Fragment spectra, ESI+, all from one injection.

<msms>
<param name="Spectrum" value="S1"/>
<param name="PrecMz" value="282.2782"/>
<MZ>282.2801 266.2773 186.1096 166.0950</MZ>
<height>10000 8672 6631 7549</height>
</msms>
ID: Best ion formula, uncertain: C18H36NO+. Some main peaks are unassigned, so the spectrum may be mixed. RT = 10.1 min

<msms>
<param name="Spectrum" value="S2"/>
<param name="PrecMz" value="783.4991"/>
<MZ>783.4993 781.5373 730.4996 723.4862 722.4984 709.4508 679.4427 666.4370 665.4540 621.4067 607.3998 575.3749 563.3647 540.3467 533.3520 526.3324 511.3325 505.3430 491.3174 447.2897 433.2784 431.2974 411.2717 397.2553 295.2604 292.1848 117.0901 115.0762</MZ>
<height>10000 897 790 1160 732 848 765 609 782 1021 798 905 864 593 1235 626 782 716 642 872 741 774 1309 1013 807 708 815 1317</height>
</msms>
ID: Best ion formula, uncertain: C44H72NaO10+. A better scan would help confirm this. RT = 12.4 min.
Peak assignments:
- 115.0762 C6H11O2+
- 117.0901 C6H13O2+
- 295.2604 C17H36NaO2+
- 397.2553 C20H38NaO6+
- 491.3174 C23H48NaO9+
- 540.3467 C33H48O6+•
- 607.3998 C36H56NaO6+
- 666.4370 C37H62O10+•
- 723.4862 C44H67O8+ (H5NaO2 lost)
- 783.4993 C44H72NaO10+ precursor

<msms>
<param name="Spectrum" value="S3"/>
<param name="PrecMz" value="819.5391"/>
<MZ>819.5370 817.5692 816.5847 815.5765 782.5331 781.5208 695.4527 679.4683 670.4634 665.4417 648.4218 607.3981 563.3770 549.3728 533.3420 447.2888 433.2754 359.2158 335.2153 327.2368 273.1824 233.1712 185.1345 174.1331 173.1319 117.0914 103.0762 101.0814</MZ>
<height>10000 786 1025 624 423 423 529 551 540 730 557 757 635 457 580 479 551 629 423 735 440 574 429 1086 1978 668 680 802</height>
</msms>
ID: Small ions: 173.1319 C13H17+, 117.0914 C6H13O2+, 103.0762 C5H11O2+, 101.0814 C3H9N4+. RT = 10.9 min

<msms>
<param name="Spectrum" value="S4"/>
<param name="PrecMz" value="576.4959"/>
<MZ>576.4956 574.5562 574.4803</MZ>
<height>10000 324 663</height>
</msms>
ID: Ion formula C34H67NNaO4+; adduct and structure open. Another ion of the same compound would help confirm this. RT = 12.3 min

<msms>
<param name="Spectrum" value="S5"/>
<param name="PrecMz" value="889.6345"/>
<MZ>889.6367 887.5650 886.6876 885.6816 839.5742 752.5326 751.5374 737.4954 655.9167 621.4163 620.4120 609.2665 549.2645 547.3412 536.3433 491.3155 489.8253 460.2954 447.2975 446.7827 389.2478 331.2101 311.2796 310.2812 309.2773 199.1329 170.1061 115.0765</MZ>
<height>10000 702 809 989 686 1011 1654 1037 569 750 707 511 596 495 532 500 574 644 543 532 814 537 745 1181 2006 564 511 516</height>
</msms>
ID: Best ion formula, uncertain: C50H90NaO11+. Another ion of the same compound would help confirm this. RT = 12.2 min

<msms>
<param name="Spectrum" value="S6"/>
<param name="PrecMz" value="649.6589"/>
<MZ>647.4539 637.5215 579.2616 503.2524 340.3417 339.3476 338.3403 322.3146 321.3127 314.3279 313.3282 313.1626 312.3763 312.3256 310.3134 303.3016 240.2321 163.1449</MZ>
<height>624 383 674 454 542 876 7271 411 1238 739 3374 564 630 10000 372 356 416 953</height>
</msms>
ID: Best ion formula, uncertain: C42H85N2O2+. RT = 10.1 min.
Peak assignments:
- 163.1449 C7H19N2O2+
- 240.2321 C15H30NO+
- 312.3256 C20H42NO+
- 338.3403 C22H44NO+

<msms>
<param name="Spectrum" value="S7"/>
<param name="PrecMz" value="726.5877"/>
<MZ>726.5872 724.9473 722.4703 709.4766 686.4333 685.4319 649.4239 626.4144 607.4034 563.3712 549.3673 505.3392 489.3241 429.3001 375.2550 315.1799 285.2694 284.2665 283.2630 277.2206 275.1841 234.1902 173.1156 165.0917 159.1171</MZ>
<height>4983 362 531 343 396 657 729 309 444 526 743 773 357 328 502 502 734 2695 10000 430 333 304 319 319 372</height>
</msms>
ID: Best ion formula, uncertain: C42H80NO8+. Another ion of the same compound would help confirm this. RT = 12.3 min.
Peak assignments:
- 283.2630 C18H35O2+
- 315.1799 C16H27O6+
- 726.5872 C42H80NO8+ precursor

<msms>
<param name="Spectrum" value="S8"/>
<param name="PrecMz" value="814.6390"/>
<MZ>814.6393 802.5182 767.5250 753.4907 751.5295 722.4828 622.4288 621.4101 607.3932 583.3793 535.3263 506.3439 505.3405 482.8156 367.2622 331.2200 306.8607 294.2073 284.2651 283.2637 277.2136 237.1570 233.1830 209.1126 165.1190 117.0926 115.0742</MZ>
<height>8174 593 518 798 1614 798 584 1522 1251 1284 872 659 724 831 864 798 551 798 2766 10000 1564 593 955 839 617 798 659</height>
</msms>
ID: Ion formula C46H88NO10+; adduct and structure open. A better scan would help confirm this. RT = 12.2 min

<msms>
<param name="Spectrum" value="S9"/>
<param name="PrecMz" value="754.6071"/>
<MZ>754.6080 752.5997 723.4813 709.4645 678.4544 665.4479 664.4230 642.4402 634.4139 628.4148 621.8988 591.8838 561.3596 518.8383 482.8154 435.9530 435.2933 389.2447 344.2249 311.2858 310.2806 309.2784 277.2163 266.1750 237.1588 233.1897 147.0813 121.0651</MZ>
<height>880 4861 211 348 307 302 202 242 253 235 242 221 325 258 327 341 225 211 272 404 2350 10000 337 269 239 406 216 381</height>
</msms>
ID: Ranked ion formulas (unconfirmed): C44H85NO6P+ (54% of fragment height). RT = 12.4 min

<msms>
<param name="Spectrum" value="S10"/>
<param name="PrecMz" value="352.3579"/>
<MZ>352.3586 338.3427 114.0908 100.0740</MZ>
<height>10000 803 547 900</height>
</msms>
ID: Ion formula C23H46NO+; adduct and structure open. RT = 10.4 min.
Peak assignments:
- 114.0908 C6H12NO+
- 338.3427 C22H44NO+ (CH2 lost)
- 352.3586 C23H46NO+ precursor

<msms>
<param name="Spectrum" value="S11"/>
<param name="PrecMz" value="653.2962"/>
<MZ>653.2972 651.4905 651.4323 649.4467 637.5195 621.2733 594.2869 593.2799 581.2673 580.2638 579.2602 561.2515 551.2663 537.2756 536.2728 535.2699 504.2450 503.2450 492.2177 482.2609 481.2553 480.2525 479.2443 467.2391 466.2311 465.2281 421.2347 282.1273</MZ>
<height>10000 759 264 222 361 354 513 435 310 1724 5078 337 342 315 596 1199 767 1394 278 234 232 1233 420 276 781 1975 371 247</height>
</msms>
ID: Likely formula C37H40N4O7 ([M+H]+, ion C37H41N4O7+). RT = 9.9 min.
Peak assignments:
- 282.1273 C21H16N+
- 467.2391 C35H31O+
- 480.2525 C32H34NO3+
- 482.2609 C34H32N3+
- 492.2177 C32H30NO4+
- 504.2450 C36H30N3+
- 551.2663 C33H35N4O4+
- 561.2515 C34H33N4O4+ (C3H8O3 lost)
- 579.2602 C34H35N4O5+ (C3H6O2 lost)
- 621.2733 C36H37N4O6+ (CH4O lost)
- 653.2972 C37H41N4O7+ precursor
Possible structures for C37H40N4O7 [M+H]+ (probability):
- 0.12 C=Cc1c2[nH]c(c1C)C=C1N=C(C(=C(O)C(=O)OC)C3=NC(=CC4=NC(=C2)C(C)=C4CC)C(C)=C3C(=O)OC)C(CCC(=O)OC)C1C
- 0.88 not listed

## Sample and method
Source: Cyanobacteria
Mass spectrometer: maXis
Study: Cyanobacteria Plate 32 33 34
